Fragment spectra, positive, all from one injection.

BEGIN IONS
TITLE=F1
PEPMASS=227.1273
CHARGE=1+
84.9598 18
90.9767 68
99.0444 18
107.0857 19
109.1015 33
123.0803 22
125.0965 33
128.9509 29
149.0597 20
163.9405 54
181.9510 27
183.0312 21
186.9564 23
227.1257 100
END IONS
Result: Fragments with one fitting formula: 125.0965 C8H13O+, 109.1015 C8H13+, 107.0857 C8H11+, 99.0444 C5H7O2+. Retention time: 1.6 min.

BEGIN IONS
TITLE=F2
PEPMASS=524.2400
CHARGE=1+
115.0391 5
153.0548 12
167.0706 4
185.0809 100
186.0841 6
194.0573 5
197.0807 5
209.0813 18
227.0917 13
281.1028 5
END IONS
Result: Formula candidates: C28H34N3O7+ 0.10. Retention time: 1.7 min.

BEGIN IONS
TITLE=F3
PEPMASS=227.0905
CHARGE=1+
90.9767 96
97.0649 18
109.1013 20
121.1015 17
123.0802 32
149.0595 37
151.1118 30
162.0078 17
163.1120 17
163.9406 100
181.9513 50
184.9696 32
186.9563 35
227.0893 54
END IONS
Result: Fragments with one fitting formula: 121.1015 C9H13+, 109.1013 C8H13+. Retention time: 1.5 min.

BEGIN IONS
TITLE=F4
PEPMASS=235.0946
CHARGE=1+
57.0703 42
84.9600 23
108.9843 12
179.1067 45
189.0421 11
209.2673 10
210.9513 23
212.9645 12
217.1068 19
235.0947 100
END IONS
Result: Ion formula probably C11H16NaO4+. This scan alone may not settle the call. Retention time: 1.4 min.

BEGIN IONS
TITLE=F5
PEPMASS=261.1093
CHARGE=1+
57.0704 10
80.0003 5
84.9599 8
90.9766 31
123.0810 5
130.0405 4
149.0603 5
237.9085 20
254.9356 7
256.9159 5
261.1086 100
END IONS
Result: Ion formula probably C13H18NaO4+. This scan alone may not settle the call. Retention time: 1.4 min.

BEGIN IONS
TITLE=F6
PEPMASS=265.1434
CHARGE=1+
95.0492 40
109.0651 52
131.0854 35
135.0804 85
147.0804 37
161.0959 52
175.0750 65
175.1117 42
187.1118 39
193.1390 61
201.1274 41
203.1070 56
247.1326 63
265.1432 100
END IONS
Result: Ion C15H21O4+, likely [M+H]+ of C15H20O4; structure open. Estimated probability 0.82. Retention time: 1.5 min.
Peak formulas, by exact mass: 265.1432 precursor; 247.1326 C15H19O3+; 203.1070 C13H15O2+; 201.1274 C14H17O+; 187.1118 C13H15O+; 175.1117 C12H15O+; 175.0750 C11H11O2+; 161.0959 C11H13O+; 147.0804 C10H11O+; 135.0804 C9H11O+; 131.0854 C10H11+; 109.0651 C7H9O+; 95.0492 C6H7O+

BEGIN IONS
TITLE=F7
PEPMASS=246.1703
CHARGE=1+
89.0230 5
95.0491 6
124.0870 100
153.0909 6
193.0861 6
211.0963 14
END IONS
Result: The ion is C12H24NO4+. This scan alone may not settle the call. Retention time: 1.7 min.

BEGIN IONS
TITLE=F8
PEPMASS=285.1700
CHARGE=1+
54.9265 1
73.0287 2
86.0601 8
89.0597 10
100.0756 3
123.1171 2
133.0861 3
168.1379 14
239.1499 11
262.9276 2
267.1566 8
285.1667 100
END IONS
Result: Losses from the precursor: C6H10O5 to 123.1171. Fragments with one fitting formula: 123.1171 C9H15+, 89.0597 C4H9O2+, 86.0601 C4H8NO+, 73.0287 C3H5O2+. Often a marker: 89.0597 (polyethylene glycol unit); isomers are possible. Retention time: 1.6 min.

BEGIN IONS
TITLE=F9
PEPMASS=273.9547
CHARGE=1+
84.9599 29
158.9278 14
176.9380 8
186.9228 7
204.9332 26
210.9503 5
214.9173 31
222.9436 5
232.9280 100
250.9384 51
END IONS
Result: Reads as inorganic or metal-containing ion. Estimated probability 0.80. Retention time: 1.2 min.

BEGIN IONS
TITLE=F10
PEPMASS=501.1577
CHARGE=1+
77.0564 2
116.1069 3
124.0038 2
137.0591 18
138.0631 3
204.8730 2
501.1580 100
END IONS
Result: [M+Na]+ of C20H30O13; a weak lead is Kelampayoside A, COc1cc(OC2OC(COC3OCC(O)(CO)C3O)C(O)C(O)C2O)cc(OC)c1OC or something close to it. This scan alone may not settle the call. Estimated probability 0.62. Retention time: 1.6 min.
Structure candidates for C20H30O13 [M+Na]+, most likely first: Kelampayoside A, COc1cc(OC2OC(COC3OCC(O)(CO)C3O)C(O)C(O)C2O)cc(OC)c1OC 13%; COc1cc(OC2OC(COC3OCC(O)C(O)C3O)C(O)C(O)C2O)cc(OC)c1OC 4%; other 83%
Peak formulas, by exact mass: 501.1580 precursor; 137.0591 C8H9O2+

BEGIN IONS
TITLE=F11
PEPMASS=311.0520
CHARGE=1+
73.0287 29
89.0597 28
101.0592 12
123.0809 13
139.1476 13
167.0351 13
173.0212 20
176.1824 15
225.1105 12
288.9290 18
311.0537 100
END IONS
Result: The ion is C15H12NaO6+. This ion alone may not settle the call. Retention time: 1.6 min.

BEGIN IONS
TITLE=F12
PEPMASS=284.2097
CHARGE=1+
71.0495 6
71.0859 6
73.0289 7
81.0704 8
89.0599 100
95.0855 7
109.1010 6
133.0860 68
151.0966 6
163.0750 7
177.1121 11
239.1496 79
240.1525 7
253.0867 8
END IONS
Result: Fragments with one fitting formula: 109.1010 C8H13+, 95.0855 C7H11+, 81.0704 C6H9+, 73.0289 C3H5O2+, 71.0859 C5H11+, 71.0495 C4H7O+. Retention time: 1.1 min.

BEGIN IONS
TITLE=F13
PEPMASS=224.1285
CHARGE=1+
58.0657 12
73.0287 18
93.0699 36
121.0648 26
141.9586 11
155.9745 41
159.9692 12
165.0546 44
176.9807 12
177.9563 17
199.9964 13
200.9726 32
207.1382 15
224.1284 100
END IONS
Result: The ion is C12H18NO3+. This scan alone may not settle the call. Estimated probability 0.97. Retention time: 1.3 min.
Peak formulas, by exact mass: 224.1284 precursor; 165.0546 C9H9O3+; 121.0648 C8H9O+; 93.0699 C7H9+; 73.0287 C3H5O2+; 58.0657 C3H8N+

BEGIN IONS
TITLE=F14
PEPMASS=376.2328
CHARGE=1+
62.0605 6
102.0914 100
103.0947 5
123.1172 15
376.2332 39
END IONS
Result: Ion formula probably C18H34NO7+. Estimated probability 0.58. Retention time: 1.5 min.
Peak formulas, by exact mass: 376.2332 precursor; 123.1172 C9H15+; 102.0914 C5H12NO+; 62.0605 C2H8NO+

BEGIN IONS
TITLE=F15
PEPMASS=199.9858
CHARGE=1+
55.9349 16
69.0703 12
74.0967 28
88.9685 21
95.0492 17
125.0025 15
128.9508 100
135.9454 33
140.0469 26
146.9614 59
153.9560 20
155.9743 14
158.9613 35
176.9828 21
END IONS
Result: Reads as inorganic or metal-containing ion. Estimated probability 0.80. Retention time: 1.4 min.

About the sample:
MS platform: Q Exactive
Sample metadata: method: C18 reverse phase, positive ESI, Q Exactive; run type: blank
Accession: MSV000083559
